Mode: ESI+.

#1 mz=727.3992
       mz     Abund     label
  86.0965        19 C5H12N+
 116.0707        17 C5H10NO2+
 127.0867         4 C6H11N2O+
 155.0816        15 C7H11N2O2+
 173.0924        23 C7H13N2O3+
 264.1348         4 C13H18N3O3+
 270.1454       100
 272.1611         4
 309.1565         7
 323.1716         3
 327.1669         6
 341.1822        17
 369.2141         4
 412.2566         6 C19H34N5O5+
 430.2668         3
 440.2506        16
 458.2607         8
 727.3940         3 C32H55N8O11+ (precursor)
Call: Likely formula C32H54N8O11 ([M+H]+, ion C32H55N8O11+). A better scan would help confirm this. Eluted at 3.9 min.

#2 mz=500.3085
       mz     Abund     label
  70.0651        67  C4H8N+
  72.0808        29 C4H10N+
  84.0808         7 C5H10N+
  86.0600        16 C4H8NO+
  86.0964       100 C5H12N+
 116.0707        21 C5H10NO2+
 127.0869        20 C6H11N2O+
 132.0658        20 C5H10NO3+
 143.1182        11 C7H15N2O+
 155.0821        11 C7H11N2O2+
 183.1499        21 C10H19N2O+
 211.1446         6 C11H19N2O2+
 215.1398        19 C10H19N2O3+
 229.1557        34 C11H21N2O3+
 258.1459        15
 272.1254         7
 286.1411        17 C14H22O6+•
 286.1775        15
Call: Best ion formula, uncertain: C23H42N5O7+. Eluted at 3.9 min.

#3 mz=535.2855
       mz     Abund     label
  72.0800         3
  84.0801         2
  86.0595         2
  86.0957        15 C5H12N+
 120.0803         2
 132.0648         2
 148.0603         3
 195.0741         2
 222.1203         2
 279.1428         3
 294.1431         2
 307.1373         2
 308.1581         3
 325.1480        15
 407.2233         1
 421.2173         3
 422.2015       100 C17H29N5NaO6+
 535.2852        77 C23H40N6NaO7+ (precursor)
Call: Best ion formula, uncertain: C23H40N6NaO7+. Eluted at 3.9 min.

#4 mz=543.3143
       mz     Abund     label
  72.0812        36 C4H10N+
  86.0606        39 C4H8NO+
  86.0970       100 C5H12N+
 120.0817        35 C8H10N+
 127.0876        69 C6H11N2O+
 132.0666        80
 143.1190        64
 155.0828        40
 171.0779        45
 211.1827        42
 229.1573        79 C14H19N3+•
 268.1321        23 C15H16N4O+•
 271.1797        27 C17H23N2O+
 285.1592        28 C17H21N2O2+
 286.1798        50 C18H24NO2+
 299.1749        45
 384.2654        75 C23H34N3O2+
 412.2607        42
Call: Likely formula C24H42N6O8 ([M+H]+, ion C24H43N6O8+). Class: Carboxylic acids and derivatives. A better scan would help confirm this. Eluted at 3.9 min.

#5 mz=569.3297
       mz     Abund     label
  86.0964        13 C5H12N+
 127.0866        27 C6H11N2O+
 132.0656        11 C5H10NO3+
 155.0816        30 C7H11N2O2+
 159.1129         6 C7H15N2O2+
 183.1495        12 C10H19N2O+
 189.0873         6 C7H13N2O4+
 195.1495         6 C11H19N2O+
 229.1551        97 C11H21N2O3+
 240.1710         6 C12H22N3O2+
 268.1661         9 C13H22N3O3+
 270.1456         5 C12H20N3O4+
 286.1768        31 C13H24N3O4+
 288.1560         5 C12H22N3O5+
 325.1874         8 C15H25N4O4+
 383.2296       100 C18H31N4O5+
 410.2771        17 C20H36N5O4+
 438.2716        14 C21H36N5O5+
Call: Likely formula C26H44N6O8 ([M+H]+, ion C26H45N6O8+). A better scan would help confirm this. Eluted at 3.9 min.

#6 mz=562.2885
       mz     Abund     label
  86.0602         7 C4H8NO+
  86.0966        10 C5H12N+
 120.0811        46 C8H10N+
 132.0659        56 C5H10NO3+
 171.0772         5 C7H11N2O3+
 177.1030        15 C10H13N2O+
 201.1243       100 C9H17N2O3+
 229.1197        37
 263.1390         3
 264.1438         2
 279.1360         9
 285.1648         3
 286.1417        60
 303.1726         4
 346.1783         3
 388.1901         3
 405.2184        13
 433.2139        10
Call: Best ion formula, uncertain: C24H44N5O8S+. A better scan would help confirm this. Eluted at 3.9 min.

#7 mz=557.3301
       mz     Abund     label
  72.0807        17 C4H10N+
  86.0601        33 C4H8NO+
  86.0964        37 C5H12N+
 105.0659        14 C3H9N2O2+
 116.0707        14 C5H10NO2+
 127.0867        20 C6H11N2O+
 132.0657         9 C5H10NO3+
 143.0818        12 C6H11N2O2+
 143.1181        16 C7H15N2O+
 155.0818        11 C7H11N2O2+
 171.0770        29 C7H11N2O3+
 181.0614        13 C8H9N2O3+
 199.0717         9 C8H11N2O4+
 216.0989        79
 229.1557        78 C11H21N2O3+
 286.1779        18
 288.1571       100
 329.1837        45 C16H27NO6+•
Call: Likely formula C25H44N6O8 ([M+H]+, ion C25H45N6O8+). Eluted at 3.9 min.

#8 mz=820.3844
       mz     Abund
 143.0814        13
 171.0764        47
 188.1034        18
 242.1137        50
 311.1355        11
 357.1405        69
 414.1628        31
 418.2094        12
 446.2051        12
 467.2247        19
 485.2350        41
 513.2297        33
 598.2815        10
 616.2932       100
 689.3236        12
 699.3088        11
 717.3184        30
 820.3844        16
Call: Small ions: 171.0764 C7H11N2O3+, 143.0814 C6H11N2O2+. Eluted at 4.0 min.

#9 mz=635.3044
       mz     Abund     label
  86.0598        16 C4H8NO+
  86.0962        45 C5H12N+
 120.0807        72 C8H10N+
 121.0841        23
 132.0655        57 C5H10NO3+
 169.0610        17 C7H9N2O3+
 177.1025       100 C10H13N2O+
 178.1056        48
 187.0714        16 C7H11N2O4+
 205.0979        23 C11H13N2O2+
 245.1655        39 C15H21N2O+
 246.1687        42
 263.1402        17
 392.1668        16 C15H26N3O9+
 403.2083        25
 459.2423        19 C15H35N6O10+
 477.2554        59 C20H37N4O9+
 505.2506        46 C21H37N4O10+
Call: Best ion formula, uncertain: C29H43N6O10+. Eluted at 4.0 min.

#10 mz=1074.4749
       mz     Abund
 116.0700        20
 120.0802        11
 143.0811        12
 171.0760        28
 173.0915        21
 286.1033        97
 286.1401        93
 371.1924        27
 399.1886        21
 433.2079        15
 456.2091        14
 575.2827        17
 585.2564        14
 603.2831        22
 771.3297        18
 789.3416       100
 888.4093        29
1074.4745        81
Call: Small ions: 173.0915 C7H13N2O3+, 171.0760 C7H11N2O3+, 143.0811 C6H11N2O2+, 120.0802 C8H10N+, 116.0700 C5H10NO2+. Eluted at 4.0 min.

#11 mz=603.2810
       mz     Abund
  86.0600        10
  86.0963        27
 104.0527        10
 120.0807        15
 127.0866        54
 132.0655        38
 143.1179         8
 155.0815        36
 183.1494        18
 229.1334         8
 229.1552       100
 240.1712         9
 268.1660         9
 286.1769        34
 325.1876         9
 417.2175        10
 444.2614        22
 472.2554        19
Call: Tentative formulas, best first: C25H43N6O9S+, score 0.14. Small ions: 155.0815 C7H11N2O2+, 143.1179 C7H15N2O+, 132.0655 C5H10NO3+, 127.0866 C6H11N2O+, 120.0807 C8H10N+, 86.0963 C5H12N+, 86.0600 C4H8NO+. Possible markers: 120.0807 (phenylalanine immonium), 86.0963 (leucine or isoleucine immonium). Eluted at 4.1 min.

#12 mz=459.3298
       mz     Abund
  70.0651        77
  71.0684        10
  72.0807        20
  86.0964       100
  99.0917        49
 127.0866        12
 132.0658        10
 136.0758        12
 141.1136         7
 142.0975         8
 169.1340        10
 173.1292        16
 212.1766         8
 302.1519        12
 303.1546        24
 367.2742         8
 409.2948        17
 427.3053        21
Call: Small ions: 169.1340 C9H17N2O+, 142.0975 C6H12N3O+, 141.1136 C6H13N4+, 136.0758 C8H10NO+, 132.0658 C5H10NO3+, 127.0866 C6H11N2O+, 99.0917 C5H11N2+, 86.0964 C5H12N+, 72.0807 C4H10N+, 70.0651 C4H8N+. Possible markers: 86.0964 (leucine or isoleucine immonium), 70.0651 (proline immonium). Eluted at 4.1 min.

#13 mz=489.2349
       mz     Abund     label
  72.0807        85 C4H10N+ (piece *CCCCN)
  84.0807       100 C5H10N+
  89.1072        29 C4H13N2+ (piece *NCCCCN)
 129.1022         4 C6H13N2O+
 137.0234         6 C7H5O3+ (piece *C(=O)c1cccc(O)c1O)
 154.0499         1
 217.2026         7 C10H25N4O+
 220.0971        32 C12H14NO3+
 265.1186         3
 353.2183        19 C17H29N4O4+
 401.1347        10 C20H21N2O7+ (piece *C(=O)C(CCCCNC(=O)c1cccc(O)c1O)NC(=O)c1cccc(O)c1O)
 489.2337        16 C24H33N4O7+ (precursor)
Call: [M+H]+ of C24H32N4O7, probably Cepaciachelin, NCCCCNC(=O)C(CCCCNC(=O)c1cccc(O)c1O)NC(=O)c1cccc(O)c1O. Class: Benzene and substituted derivatives. Eluted at 4.1 min.
Candidates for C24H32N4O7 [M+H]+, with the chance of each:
- Cepaciachelin, NCCCCNC(=O)C(CCCCNC(=O)c1cccc(O)c1O)NC(=O)c1cccc(O)c1O, p=0.73
- none of these, p=0.27

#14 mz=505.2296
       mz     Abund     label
  70.0650        32  C4H8N+
  72.0807        71 C4H10N+
  84.0807       100 C5H10N+
  86.0963        37 C5H12N+
  88.0755        26 C4H10NO+
  89.1072        22 C4H13N2+
 105.1021        19 C4H13N2O+
 116.0706        26 C5H10NO2+
 120.0808        27 C8H10N+
 132.0655        24 C5H10NO3+
 136.0758        39 C8H10NO+
 199.1809        30 C11H23N2O+
 217.2029        13 C10H25N4O+
 220.0975        25 C12H14NO3+
 227.1762        21 C12H23N2O2+
 279.1356        31 C17H17N3O+•
 353.2199        27
 505.2341        11 C24H33N4O8+ (precursor)
Call: Best ion formula, uncertain: C24H33N4O8+. Another ion of the same compound would help confirm this. Eluted at 4.1 min.

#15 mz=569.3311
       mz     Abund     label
  86.0601        19 C4H8NO+
  86.0965        31 C5H12N+
 127.0867       100 C6H11N2O+
 132.0656        14 C5H10NO3+
 143.1180        11 C7H15N2O+
 155.0817        33 C7H11N2O2+
 171.0767        17 C7H11N2O3+
 189.0871        15 C7H13N2O4+
 211.1809        52 C12H23N2O+
 239.1759        12 C13H23N2O2+
 240.1349        10 C11H18N3O3+
 268.1298        15 C12H18N3O4+
 284.1613        10 C13H22N3O4+
 325.1505        33 C14H21N4O5+
 410.2405        63 C19H32N5O5+
 415.2560        11 C19H35N4O6+
 422.2016        27
 438.2350        44 C20H32N5O6+
Call: Likely formula C26H44N6O8 ([M+H]+, ion C26H45N6O8+). A better scan would help confirm this. Eluted at 4.1 min.

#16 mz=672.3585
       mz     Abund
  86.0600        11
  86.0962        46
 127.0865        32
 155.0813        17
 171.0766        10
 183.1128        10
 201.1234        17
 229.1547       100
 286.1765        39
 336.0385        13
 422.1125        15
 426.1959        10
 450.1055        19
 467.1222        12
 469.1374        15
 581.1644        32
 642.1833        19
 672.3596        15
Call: Small ions: 171.0766 C7H11N2O3+, 155.0813 C7H11N2O2+, 127.0865 C6H11N2O+, 86.0962 C5H12N+, 86.0600 C4H8NO+. Possible markers: 86.0962 (leucine or isoleucine immonium). Eluted at 4.1 min.

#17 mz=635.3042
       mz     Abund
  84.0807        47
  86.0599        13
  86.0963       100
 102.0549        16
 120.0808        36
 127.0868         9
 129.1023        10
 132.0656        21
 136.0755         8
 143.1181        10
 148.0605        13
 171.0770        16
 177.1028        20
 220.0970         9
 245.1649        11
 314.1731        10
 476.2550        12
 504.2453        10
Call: Tentative formulas, best first: C28H47N2O14+, score 0.15. Small ions: 171.0770 C7H11N2O3+, 148.0605 C5H10NO4+, 143.1181 C7H15N2O+, 136.0755 C8H10NO+, 132.0656 C5H10NO3+, 129.1023 C6H13N2O+, 127.0868 C6H11N2O+, 120.0808 C8H10N+, 102.0549 C4H8NO2+, 86.0963 C5H12N+, 86.0599 C4H8NO+, 84.0807 C5H10N+. Possible markers: 120.0808 (phenylalanine immonium), 86.0963 (leucine or isoleucine immonium), 84.0807 (lysine or pipecolate immonium). Eluted at 4.2 min.

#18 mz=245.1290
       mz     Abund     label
  70.0650       100  C4H8N+
  71.0684        39
  86.0963         1
  98.0600         9 C5H8NO+
  99.0634         5
 120.0808        34 C8H10N+
 121.0843        40
 125.0707         1
 128.1074         2
 131.0490         1
 132.0528         3
 149.0793         2
 153.0664         1
 154.0738        15 C7H10N2O2+•
 155.0773        15
 172.1127         1
 173.1159         7
 218.1378         4
Call: Tentatively cyclo(L-Phe-D-Pro), O=C1NC(Cc2ccccc2)C(=O)N2CCCC12 or a related isomer (C14H16N2O2, [M+H]+). Class: Carboxylic acids and derivatives. Eluted at 4.2 min.
Candidates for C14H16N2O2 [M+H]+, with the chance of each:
- cyclo(L-Phe-D-Pro), O=C1NC(Cc2ccccc2)C(=O)N2CCCC12, p=0.48
- none of these, p=0.52

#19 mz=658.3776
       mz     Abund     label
  84.0809        15 C5H10N+
  86.0599        32 C4H8NO+
  86.0963       100 C5H12N+
 110.0716        10 C5H8N3+
 116.0707        11 C5H10NO2+
 120.0809        22 C8H10N+
 127.0870        18 C6H11N2O+
 129.1024        16 C6H13N2O+
 132.0657        14 C5H10NO3+
 143.0820        18 C6H11N2O2+
 171.0768        47 C7H11N2O3+
 189.0869        11 C7H13N2O4+
 229.1553        28 C11H21N2O3+
 230.0780        16
 284.1614        28
 329.1451        14
 389.2052        72
 414.2357        10 C18H32N5O6+
Call: Likely formula C29H51N7O10 ([M+H]+, ion C29H52N7O10+). Class: Carboxylic acids and derivatives. A better scan would help confirm this. Eluted at 4.2 min.

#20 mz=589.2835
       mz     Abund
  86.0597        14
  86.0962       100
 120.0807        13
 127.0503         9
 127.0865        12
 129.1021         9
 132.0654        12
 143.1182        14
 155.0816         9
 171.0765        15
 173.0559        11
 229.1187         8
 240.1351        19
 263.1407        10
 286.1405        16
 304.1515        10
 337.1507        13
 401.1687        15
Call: Small ions: 173.0559 C6H9N2O4+, 171.0765 C7H11N2O3+, 155.0816 C7H11N2O2+, 143.1182 C7H15N2O+, 132.0654 C5H10NO3+, 129.1021 C6H13N2O+, 127.0865 C6H11N2O+, 127.0503 C5H7N2O2+, 120.0807 C8H10N+, 86.0962 C5H12N+, 86.0597 C4H8NO+. Possible markers: 86.0962 (leucine or isoleucine immonium). Eluted at 4.2 min.

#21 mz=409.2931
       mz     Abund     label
  70.0650        31  C4H8N+
  72.0807         8 C4H10N+
  82.0650         8  C5H8N+
  84.0808         7 C5H10N+
  86.0601         5 C4H8NO+
  86.0963       100 C5H12N+
  98.0834         6
  99.0916        56 C5H11N2+
 120.0809         5 C8H10N+
 132.0654         6 C5H10NO3+
 137.0236         5 C7H5O3+
 141.1138        13 C6H13N4+
 163.0508         8 C8H7N2O2+
 183.1493         5 C10H19N2O+
 207.1135        15 C11H15N2O2+
 212.1767         8
 229.1560        13
 409.2940        16 C20H37N6O3+ (precursor)
Call: Ion formula C20H37N6O3+; adduct and structure open. Class: Carboxylic acids and derivatives. Eluted at 4.2 min.
Candidates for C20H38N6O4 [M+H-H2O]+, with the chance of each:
- leupeptin, CC(=O)NC(CC(C)C)C(=O)NC(CC(C)C)C(=O)NC(C=O)CCCNC(=N)N, p=0.30
- none of these, p=0.70

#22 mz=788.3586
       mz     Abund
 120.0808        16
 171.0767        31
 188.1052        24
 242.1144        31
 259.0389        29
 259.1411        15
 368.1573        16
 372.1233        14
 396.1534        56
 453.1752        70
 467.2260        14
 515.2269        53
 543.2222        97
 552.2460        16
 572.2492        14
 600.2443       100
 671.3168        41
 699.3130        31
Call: Small ions: 171.0767 C7H11N2O3+, 120.0808 C8H10N+. Possible markers: 120.0808 (phenylalanine immonium). Eluted at 4.3 min.

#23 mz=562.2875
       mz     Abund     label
  84.0804        22 C5H10N+
  86.0597        50 C4H8NO+
  86.0960        23 C5H12N+
  87.0632         8
 120.0803        21 C8H10N+
 132.0651        31 C5H10NO3+
 144.1015         8 C7H14NO2+
 233.1284        65 C13H17N2O2+
 234.1317        57
 261.1232        33 C14H17N2O3+
 262.1260        30
 318.1448        74 C16H20N3O4+
 319.1480       100 C11H21N5O6+•
 403.2344        18 C21H31N4O4+
 404.2379        55 C18H34N3O7+
 431.2295         9 C22H31N4O5+
 432.2324        46 C19H34N3O8+
 450.2328        20
Call: Likely formula C27H39N5O8 ([M+H]+, ion C27H40N5O8+). A better scan would help confirm this. Eluted at 4.3 min.

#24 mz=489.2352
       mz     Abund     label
  72.0807        84 C4H10N+ (piece *CCCCN)
  84.0806       100 C5H10N+
  89.1072        31 C4H13N2+ (piece *NCCCCN)
 129.1022         4 C6H13N2O+
 137.0234         5 C7H5O3+ (piece *C(=O)c1cccc(O)c1O)
 154.0499         1
 217.2026         6 C10H25N4O+
 220.0971        29 C12H14NO3+
 265.1184         2
 353.2184        15 C17H29N4O4+
 401.1346         6 C20H21N2O7+ (piece *C(=O)C(CCCCNC(=O)c1cccc(O)c1O)NC(=O)c1cccc(O)c1O)
 489.2338        10 C24H33N4O7+ (precursor)
Call: [M+H]+ of C24H32N4O7, probably Cepaciachelin, NCCCCNC(=O)C(CCCCNC(=O)c1cccc(O)c1O)NC(=O)c1cccc(O)c1O. Class: Benzene and substituted derivatives. Eluted at 4.4 min.
Candidates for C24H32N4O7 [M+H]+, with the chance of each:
- Cepaciachelin, NCCCCNC(=O)C(CCCCNC(=O)c1cccc(O)c1O)NC(=O)c1cccc(O)c1O, p=0.73
- none of these, p=0.27

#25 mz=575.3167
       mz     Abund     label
  86.0600         2
  86.0965         5 C5H12N+
 120.0808         2
 132.0653         2
 195.0743         2
 262.1536         4
 308.1599         4 C15H22N3O4+
 319.1758         2
 347.1717         3
 349.1504         5 C16H21N4O5+
 359.1701         2
 365.1815        18 C17H25N4O5+
 365.2276         1
 416.2236         2
 444.2249         2
 461.2515         2
 462.2347       100
 575.3188        85 C26H44N6NaO7+ (precursor)
Call: Tentatively CCC(C)C(NC(=O)C(N)CC(N)=O)C(=O)N1CCCC1C(=O)N1CCCC1C(=O)NC(CC(C)C)C(=O)O or a related isomer (C26H44N6O7, [M+Na]+). Class: Polypeptides. A better scan would help confirm this. Eluted at 4.4 min.
Candidates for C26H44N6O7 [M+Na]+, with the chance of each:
- CCC(C)C(NC(=O)C(N)CC(N)=O)C(=O)N1CCCC1C(=O)N1CCCC1C(=O)NC(CC(C)C)C(=O)O, p=0.35
- CCC(C)C(NC(=O)C1CCCN1C(=O)C1CCCN1C(=O)C(NC(=O)C(N)CC(N)=O)C(C)CC)C(=O)O (in silico), p=0.03
- none of these, p=0.62

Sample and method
Sample origin: Burkholderia
Instrument: Orbitrap ID-X
Extract: methanol pellet extraction
Medium: 2S4G
Method: Orbitrap ID-X LC-MS/MS
Project: Non-targeted LC-MS/MS of culture extract of heterologous lasso peptide production strains
